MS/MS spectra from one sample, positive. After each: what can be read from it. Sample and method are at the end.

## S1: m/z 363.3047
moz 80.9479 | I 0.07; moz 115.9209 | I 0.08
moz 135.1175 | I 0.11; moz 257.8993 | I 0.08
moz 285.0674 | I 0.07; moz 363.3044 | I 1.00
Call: Composition C27H39+; not identified further. Another ion of the same compound would help confirm this. Elutes at 6.1 min.

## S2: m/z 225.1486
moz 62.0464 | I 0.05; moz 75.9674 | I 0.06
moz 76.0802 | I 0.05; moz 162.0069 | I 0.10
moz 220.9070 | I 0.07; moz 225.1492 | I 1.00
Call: Best ion formula, uncertain: C13H21O3+. Another ion of the same compound would help confirm this. Elutes at 4.8 min.

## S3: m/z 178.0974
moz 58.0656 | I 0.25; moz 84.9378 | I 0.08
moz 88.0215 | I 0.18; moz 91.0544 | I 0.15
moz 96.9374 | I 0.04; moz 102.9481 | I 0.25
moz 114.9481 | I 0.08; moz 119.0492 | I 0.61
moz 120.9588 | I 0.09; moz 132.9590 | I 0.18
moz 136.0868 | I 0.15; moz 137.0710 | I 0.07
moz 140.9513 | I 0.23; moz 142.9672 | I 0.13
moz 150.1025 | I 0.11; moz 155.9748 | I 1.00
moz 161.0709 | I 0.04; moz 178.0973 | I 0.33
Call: Best ion formula, uncertain: C9H12N3O+. The call may need more than this one scan. Elutes at 11.8 min.

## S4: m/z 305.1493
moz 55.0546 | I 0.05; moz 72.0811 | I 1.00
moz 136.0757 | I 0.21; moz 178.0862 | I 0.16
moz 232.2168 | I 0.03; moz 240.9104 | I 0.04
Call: Ion C16H21N2O4+, likely [M+H]+ of C16H20N2O4; structure open. Estimated probability 0.79. Elutes at 3.3 min.
Assigned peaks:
m/z 55.0546 C4H7+
m/z 72.0811 C4H10N+
m/z 136.0757 C8H10NO+ (loss of C8H11NO3)
m/z 178.0862 C10H12NO2+ (loss of C6H9NO2)

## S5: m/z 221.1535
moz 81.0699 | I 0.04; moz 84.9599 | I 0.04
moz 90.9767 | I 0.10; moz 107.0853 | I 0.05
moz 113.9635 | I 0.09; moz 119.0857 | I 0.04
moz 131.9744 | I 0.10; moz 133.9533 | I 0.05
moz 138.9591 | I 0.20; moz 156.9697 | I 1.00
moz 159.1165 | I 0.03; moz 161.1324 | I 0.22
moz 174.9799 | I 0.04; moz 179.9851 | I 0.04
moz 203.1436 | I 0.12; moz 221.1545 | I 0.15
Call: Best ion formula, uncertain: C14H21O2+. The call may need more than this one scan. Some main peaks are unassigned, so the spectrum may be mixed. Elutes at 7.5 min.

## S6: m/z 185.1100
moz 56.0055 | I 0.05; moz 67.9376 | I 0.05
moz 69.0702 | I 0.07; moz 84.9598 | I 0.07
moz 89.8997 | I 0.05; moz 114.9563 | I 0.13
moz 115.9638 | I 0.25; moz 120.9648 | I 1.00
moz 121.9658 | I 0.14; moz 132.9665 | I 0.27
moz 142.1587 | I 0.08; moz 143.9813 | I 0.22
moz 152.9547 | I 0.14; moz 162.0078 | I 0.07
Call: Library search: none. No formula scored well. Elutes at 8.3 min.

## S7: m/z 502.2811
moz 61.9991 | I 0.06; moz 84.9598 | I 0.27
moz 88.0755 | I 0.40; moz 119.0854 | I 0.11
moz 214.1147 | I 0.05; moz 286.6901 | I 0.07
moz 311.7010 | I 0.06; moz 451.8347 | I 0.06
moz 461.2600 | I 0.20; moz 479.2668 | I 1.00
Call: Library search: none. No formula scored well. Elutes at 5.6 min.

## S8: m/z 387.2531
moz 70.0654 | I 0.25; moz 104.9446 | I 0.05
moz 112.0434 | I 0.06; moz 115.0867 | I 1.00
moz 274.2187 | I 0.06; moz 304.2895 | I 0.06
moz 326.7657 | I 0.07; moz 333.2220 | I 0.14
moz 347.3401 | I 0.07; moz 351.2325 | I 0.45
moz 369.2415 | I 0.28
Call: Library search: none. No formula scored well. Mass differences fit 2 H2O to 351.2325, 3 H2O to 333.2220. Elutes at 5.4 min.

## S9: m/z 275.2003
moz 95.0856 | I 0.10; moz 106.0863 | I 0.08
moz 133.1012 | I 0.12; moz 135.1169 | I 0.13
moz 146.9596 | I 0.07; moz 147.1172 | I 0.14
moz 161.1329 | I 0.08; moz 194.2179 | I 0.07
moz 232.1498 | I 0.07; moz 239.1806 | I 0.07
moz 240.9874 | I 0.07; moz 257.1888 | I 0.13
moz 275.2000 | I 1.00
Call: Ion C18H27O2+, likely [M+H]+ of C18H26O2; structure open. Estimated probability 0.80. Elutes at 7.5 min.
Assigned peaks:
m/z 95.0856 C7H11+ (loss of C11H16O2)
m/z 133.1012 C10H13+ (loss of C8H14O2)
m/z 135.1169 C10H15+ (loss of C8H12O2)
m/z 147.1172 C11H15+ (loss of C7H12O2)
m/z 161.1329 C12H17+ (loss of C6H10O2)
m/z 239.1806 C18H23+ (loss of 2 H2O)
m/z 275.2000 C18H27O2+ precursor
Ranked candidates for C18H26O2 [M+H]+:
Nandrolone, CC12CCC3C4CCC(=O)C=C4CCC3C1CCC2O: 0.23
CC12CC3CCC4CC(=O)CCC4C3CC1CCC2=O: 0.18
(5alpha)-Estrane-3,17-dione, CC12CCC3C4CCC(=O)CC4CCC3C1CCC2=O: 0.13
CC12CCC3CC4CC(=O)CCC4CC3C1CCC2=O: 0.09
CC12CCC3C4CC(=O)CCC4CCC3C1CCC2=O: 0.04
none of these: 0.33

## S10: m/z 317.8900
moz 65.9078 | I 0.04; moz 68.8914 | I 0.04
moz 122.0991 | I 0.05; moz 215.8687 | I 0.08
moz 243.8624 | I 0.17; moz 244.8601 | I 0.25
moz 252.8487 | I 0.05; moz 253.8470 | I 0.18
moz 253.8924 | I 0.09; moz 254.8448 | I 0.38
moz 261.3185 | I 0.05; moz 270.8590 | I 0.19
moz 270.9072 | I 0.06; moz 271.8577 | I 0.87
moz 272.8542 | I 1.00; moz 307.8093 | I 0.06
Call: Reads as inorganic or metal-containing ion. Estimated probability 0.80. Elutes at 12.0 min.

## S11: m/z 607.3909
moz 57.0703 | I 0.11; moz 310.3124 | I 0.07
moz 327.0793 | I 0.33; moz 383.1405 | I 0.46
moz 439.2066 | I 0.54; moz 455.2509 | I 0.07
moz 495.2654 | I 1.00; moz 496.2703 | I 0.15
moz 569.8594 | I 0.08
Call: Ion C38H56O4P+, likely [M+H]+ of C38H55O4P; structure open. Estimated probability 0.82. Elutes at 10.5 min.
Assigned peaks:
m/z 57.0703 C4H9+
m/z 383.1405 C22H24O4P+
m/z 495.2654 C30H40O4P+ (loss of C8H16)
Ranked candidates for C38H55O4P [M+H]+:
CC(C)(C)c1ccc(OP(=O)(Oc2ccc(C(C)(C)C)cc2C(C)(C)C)Oc2ccc(C(C)(C)C)cc2C(C)(C)C)cc1 (in silico): 0.15
(2-tert-butylphenyl) bis(2,4-ditert-butylphenyl) phosphate, CC(C)(C)c1ccc(OP(=O)(Oc2ccccc2C(C)(C)C)Oc2ccc(C(C)(C)C)cc2C(C)(C)C)c(C(C)(C)C)c1: 0.06
none of these: 0.79

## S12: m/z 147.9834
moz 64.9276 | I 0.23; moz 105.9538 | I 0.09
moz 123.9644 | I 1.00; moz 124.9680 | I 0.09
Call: Reads as inorganic or metal-containing ion. Estimated probability 0.80. Elutes at 8.2 min.

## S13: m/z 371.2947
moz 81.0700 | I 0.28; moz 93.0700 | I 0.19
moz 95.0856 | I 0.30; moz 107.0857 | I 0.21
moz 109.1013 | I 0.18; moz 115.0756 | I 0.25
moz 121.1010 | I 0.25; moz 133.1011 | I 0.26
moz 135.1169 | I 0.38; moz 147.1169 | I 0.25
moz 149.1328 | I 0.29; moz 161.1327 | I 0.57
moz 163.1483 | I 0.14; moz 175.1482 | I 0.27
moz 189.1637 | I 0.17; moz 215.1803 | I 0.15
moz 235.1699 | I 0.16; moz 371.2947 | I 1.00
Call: [M+H-2H2O]+ of C25H42O4; probably Methyl Deoxycholate, COC(=O)CCC(C)C1CCC2C3CCC4CC(O)CCC4(C)C3CC(O)C12C or a near isomer. Likely class: Steroids and steroid derivatives. Estimated probability 0.83. Elutes at 6.0 min.
Assigned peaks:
m/z 81.0700 C6H9+
m/z 93.0700 C7H9+
m/z 95.0856 C7H11+
m/z 107.0857 C8H11+
m/z 109.1013 C8H13+
m/z 115.0756 C6H11O2+
m/z 121.1010 C9H13+
m/z 133.1011 C10H13+
m/z 135.1169 C10H15+
m/z 147.1169 C11H15+
m/z 149.1328 C11H17+
m/z 161.1327 C12H17+
m/z 163.1483 C12H19+
m/z 175.1482 C13H19+ (loss of C12H20O2)
m/z 189.1637 C14H21+ (loss of C11H18O2)
m/z 215.1803 C16H23+ (loss of C9H16O2)
m/z 235.1699 C15H23O2+ (loss of C10H16)
m/z 371.2947 C25H39O2+ precursor
Ranked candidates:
Methyl Deoxycholate, COC(=O)CCC(C)C1CCC2C3CCC4CC(O)CCC4(C)C3CC(O)C12C as [M+H-2H2O]+: 0.24
COC(=O)CCC(C)C1CCC2C3C(O)CC4CC(O)CCC4(C)C3CCC12C as [M+H-2H2O]+: 0.06
COC(=O)CCC(C)C1CCC2C3CCC4C=CCCC4(C)C3CC(O)C12C as [M+H-H2O]+: 0.05
COC(=O)CCC(C)C1CCC2C3CCC4CC(O)CCC4(C)C3C(O)CC12C as [M+H-2H2O]+: 0.05
CC(CCC(=O)O)C1(C)CCC2C3C(O)CC4CC(O)CCC4(C)C3CCC21C as [M+H-2H2O]+: 0.03
none of these: 0.57

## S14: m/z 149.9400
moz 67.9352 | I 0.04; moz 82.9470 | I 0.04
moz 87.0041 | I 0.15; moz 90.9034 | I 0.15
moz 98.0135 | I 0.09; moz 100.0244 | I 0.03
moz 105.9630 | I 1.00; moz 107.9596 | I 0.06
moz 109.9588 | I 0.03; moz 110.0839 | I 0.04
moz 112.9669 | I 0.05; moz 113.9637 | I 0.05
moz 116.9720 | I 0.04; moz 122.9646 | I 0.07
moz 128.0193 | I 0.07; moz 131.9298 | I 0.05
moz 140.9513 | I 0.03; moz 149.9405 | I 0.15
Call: Reads as inorganic or metal-containing ion. Estimated probability 0.80. Elutes at 11.9 min.

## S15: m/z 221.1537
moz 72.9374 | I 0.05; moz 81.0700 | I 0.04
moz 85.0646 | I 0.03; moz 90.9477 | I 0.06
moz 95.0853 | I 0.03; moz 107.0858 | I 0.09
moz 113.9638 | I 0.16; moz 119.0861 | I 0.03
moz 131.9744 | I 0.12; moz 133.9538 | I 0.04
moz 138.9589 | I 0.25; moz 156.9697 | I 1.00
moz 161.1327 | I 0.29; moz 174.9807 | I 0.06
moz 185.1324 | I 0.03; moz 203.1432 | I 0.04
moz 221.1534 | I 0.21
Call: Best ion formula, uncertain: C14H21O2+. The call may need more than this one scan. Some main peaks are unassigned, so the spectrum may be mixed. Elutes at 8.5 min.

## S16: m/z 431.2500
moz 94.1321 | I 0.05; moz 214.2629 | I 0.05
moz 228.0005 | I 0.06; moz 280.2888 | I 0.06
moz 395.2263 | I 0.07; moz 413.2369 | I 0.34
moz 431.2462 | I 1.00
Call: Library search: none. Ranked ion formulas (unconfirmed): C18H39O11+ (47% of fragment height). Elutes at 5.1 min.

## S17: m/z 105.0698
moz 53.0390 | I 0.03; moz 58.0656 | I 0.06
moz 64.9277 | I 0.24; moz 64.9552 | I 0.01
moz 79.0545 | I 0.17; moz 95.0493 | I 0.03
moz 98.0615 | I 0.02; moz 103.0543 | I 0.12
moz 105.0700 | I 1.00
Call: Composition C8H9+; not identified further. May be an in-source fragment. Elutes at 7.5 min.

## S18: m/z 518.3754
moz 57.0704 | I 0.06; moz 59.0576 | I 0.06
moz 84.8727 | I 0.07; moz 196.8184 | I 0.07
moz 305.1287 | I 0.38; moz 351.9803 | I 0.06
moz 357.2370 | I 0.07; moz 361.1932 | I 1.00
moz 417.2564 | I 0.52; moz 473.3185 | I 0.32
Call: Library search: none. No formula scored well. Mass differences fit C2H7N to 473.3185. Elutes at 9.0 min.

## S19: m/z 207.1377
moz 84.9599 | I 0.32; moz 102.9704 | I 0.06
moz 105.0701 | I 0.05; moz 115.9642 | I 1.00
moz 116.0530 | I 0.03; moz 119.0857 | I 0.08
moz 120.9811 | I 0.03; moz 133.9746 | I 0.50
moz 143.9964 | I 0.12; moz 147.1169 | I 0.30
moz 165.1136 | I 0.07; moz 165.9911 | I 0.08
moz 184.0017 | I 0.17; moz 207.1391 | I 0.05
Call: Best ion formula, uncertain: C13H19O2+. Some main peaks are unassigned, so the spectrum may be mixed. Elutes at 7.5 min.

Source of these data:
MS platform: Q Exactive
Preparation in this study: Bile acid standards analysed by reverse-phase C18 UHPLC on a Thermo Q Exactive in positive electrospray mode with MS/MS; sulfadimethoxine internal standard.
Material: murideoxycholic acid
Method: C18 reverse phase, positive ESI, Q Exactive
Run type: standard
Data set: ONR Primary Bile acids
MassIVE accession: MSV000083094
